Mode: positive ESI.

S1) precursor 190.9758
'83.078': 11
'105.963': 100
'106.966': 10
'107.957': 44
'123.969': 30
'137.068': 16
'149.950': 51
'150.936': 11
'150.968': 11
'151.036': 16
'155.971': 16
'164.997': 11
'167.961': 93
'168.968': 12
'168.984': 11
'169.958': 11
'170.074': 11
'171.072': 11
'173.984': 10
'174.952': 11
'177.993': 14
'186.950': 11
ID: Likely inorganic or metal-containing ion. This scan alone may not settle the call. (p = 0.74). It comes off at 4.1 min.

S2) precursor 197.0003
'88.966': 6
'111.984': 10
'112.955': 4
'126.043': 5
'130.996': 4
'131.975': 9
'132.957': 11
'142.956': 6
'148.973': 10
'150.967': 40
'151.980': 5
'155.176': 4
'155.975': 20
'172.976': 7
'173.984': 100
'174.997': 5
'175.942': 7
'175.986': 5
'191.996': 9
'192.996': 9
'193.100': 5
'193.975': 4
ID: Likely inorganic or metal-containing ion. (p = 0.80). It comes off at 4.1 min.

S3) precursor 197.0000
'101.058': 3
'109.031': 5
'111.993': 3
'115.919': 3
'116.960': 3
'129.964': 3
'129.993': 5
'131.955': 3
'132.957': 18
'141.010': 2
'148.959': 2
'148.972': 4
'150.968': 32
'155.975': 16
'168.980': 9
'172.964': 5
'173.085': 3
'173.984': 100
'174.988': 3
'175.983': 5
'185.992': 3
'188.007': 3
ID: Likely inorganic or metal-containing ion. (p = 0.80). It comes off at 4.1 min.

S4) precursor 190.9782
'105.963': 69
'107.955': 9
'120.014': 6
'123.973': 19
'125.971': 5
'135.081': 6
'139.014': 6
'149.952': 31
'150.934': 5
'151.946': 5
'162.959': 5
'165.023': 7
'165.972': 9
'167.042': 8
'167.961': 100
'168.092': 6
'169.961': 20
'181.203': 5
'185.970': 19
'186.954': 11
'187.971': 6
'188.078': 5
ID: Likely inorganic or metal-containing ion. This scan alone may not settle the call. (p = 0.78). It comes off at 4.1 min.

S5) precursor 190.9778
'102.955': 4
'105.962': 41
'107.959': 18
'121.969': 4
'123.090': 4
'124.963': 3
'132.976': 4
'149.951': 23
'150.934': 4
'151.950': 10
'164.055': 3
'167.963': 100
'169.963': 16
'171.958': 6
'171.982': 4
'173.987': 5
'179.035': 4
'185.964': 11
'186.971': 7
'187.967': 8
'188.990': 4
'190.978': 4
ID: Likely inorganic or metal-containing ion. (p = 0.80). It comes off at 4.1 min.

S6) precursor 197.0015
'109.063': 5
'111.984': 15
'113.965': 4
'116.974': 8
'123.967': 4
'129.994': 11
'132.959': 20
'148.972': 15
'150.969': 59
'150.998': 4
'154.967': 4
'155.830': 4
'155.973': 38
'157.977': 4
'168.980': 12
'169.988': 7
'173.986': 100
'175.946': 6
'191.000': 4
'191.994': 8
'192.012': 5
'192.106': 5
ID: Likely inorganic or metal-containing ion. (p = 0.80). It comes off at 4.1 min.

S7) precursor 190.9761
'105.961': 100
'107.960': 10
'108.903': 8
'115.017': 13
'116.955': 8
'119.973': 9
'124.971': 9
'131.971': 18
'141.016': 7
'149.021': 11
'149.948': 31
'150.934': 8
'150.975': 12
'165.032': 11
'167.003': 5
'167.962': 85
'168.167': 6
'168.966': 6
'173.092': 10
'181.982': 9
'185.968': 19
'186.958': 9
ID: Likely inorganic or metal-containing ion. (p = 0.80). It comes off at 4.2 min.

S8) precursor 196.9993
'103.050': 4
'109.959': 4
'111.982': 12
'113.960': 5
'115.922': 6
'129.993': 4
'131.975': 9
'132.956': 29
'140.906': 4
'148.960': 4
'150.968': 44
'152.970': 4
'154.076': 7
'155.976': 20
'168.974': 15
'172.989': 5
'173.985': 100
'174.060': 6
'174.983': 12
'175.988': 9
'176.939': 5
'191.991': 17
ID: Likely inorganic or metal-containing ion. (p = 0.80). It comes off at 4.2 min.

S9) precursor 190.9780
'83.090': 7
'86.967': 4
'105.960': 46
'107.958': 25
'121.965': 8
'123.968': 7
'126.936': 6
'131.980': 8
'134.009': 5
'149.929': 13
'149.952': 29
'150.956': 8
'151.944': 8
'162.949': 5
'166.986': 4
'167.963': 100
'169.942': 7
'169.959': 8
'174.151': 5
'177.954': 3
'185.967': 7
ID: Likely inorganic or metal-containing ion. (p = 0.80). It comes off at 4.2 min.

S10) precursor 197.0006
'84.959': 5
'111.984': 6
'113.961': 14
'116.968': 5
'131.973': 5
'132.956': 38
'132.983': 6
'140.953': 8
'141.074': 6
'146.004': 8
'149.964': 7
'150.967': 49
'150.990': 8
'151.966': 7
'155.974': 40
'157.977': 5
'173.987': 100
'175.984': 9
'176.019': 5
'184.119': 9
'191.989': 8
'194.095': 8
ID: Likely inorganic or metal-containing ion. (p = 0.80). It comes off at 4.2 min.

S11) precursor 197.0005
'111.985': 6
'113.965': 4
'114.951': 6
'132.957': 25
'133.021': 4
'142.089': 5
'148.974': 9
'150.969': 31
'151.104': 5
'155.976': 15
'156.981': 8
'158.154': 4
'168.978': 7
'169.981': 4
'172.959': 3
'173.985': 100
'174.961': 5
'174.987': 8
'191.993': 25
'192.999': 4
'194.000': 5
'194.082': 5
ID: Likely inorganic or metal-containing ion. (p = 0.80). It comes off at 4.2 min.

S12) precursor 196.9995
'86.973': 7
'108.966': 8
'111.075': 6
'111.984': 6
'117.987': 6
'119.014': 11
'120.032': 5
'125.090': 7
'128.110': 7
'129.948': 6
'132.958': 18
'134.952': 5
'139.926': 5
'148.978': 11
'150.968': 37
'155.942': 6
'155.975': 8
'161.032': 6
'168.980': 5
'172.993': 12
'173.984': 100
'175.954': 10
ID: Likely inorganic or metal-containing ion. This scan alone may not settle the call. (p = 0.77). It comes off at 4.2 min.

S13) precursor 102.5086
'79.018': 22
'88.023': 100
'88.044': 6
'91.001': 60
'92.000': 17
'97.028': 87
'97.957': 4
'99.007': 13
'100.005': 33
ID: No formula scored well. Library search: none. It comes off at 4.2 min.

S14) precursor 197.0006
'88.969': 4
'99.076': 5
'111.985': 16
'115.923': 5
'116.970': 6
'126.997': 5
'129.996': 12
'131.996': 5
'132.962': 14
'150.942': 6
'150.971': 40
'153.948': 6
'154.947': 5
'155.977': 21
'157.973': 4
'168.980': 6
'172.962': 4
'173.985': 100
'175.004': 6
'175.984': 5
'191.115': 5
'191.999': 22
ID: Likely inorganic or metal-containing ion. (p = 0.80). It comes off at 4.2 min.

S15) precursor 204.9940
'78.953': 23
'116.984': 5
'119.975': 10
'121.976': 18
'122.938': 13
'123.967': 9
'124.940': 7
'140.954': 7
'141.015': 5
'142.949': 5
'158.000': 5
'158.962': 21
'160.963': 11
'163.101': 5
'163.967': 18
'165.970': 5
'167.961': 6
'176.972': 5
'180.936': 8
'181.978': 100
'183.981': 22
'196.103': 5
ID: Likely inorganic or metal-containing ion. This scan alone may not settle the call. (p = 0.78). It comes off at 4.3 min.

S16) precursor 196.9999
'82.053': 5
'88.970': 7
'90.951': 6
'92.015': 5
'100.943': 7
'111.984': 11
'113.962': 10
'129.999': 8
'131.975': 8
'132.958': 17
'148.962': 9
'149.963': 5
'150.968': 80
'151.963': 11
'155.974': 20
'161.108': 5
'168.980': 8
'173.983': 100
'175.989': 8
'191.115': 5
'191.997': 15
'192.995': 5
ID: Likely inorganic or metal-containing ion. (p = 0.80). It comes off at 4.3 min.

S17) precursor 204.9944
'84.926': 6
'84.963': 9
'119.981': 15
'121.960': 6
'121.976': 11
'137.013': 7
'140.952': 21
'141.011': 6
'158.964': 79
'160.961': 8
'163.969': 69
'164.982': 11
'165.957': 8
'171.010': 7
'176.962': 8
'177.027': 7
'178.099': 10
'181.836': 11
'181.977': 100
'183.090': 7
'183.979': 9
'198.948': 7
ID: Likely inorganic or metal-containing ion. This scan alone may not settle the call. (p = 0.78). It comes off at 4.3 min.

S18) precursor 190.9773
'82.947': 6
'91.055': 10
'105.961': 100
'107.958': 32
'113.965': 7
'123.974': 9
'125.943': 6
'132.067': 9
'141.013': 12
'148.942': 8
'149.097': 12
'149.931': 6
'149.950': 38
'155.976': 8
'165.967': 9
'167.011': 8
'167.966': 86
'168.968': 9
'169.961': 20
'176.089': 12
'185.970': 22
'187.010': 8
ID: Likely inorganic or metal-containing ion. (p = 0.80). It comes off at 4.3 min.

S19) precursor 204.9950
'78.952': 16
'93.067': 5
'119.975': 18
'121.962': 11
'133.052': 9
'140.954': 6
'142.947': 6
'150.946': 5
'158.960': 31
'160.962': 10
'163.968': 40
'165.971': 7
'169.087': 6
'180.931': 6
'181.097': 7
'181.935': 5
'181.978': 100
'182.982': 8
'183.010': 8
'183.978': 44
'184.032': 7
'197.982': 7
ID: Likely inorganic or metal-containing ion. (p = 0.80). It comes off at 4.3 min.

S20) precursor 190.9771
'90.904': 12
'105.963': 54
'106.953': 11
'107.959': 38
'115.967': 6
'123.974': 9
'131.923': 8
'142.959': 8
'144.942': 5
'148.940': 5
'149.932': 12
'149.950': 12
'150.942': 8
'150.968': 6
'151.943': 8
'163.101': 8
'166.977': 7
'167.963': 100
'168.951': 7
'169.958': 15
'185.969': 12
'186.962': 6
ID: Likely inorganic or metal-containing ion. (p = 0.80). It comes off at 4.3 min.

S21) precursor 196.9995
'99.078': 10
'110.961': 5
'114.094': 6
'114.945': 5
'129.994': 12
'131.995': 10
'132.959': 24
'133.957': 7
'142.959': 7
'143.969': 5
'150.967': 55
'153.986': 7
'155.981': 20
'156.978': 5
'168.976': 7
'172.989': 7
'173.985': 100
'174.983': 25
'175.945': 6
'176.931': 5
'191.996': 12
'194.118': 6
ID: Likely inorganic or metal-containing ion. This scan alone may not settle the call. (p = 0.78). It comes off at 4.3 min.

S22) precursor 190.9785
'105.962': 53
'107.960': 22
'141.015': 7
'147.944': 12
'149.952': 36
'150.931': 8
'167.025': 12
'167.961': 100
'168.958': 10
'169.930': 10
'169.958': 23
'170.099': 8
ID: Likely inorganic or metal-containing ion. (p = 0.80). It comes off at 4.3 min.

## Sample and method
Mass spectrometer: maXis
Run details: method: reverse phase C18, ESI positive, maXis II; run type: blank
Study: twin study
Tags: fecal, NAFLD, twins
Repository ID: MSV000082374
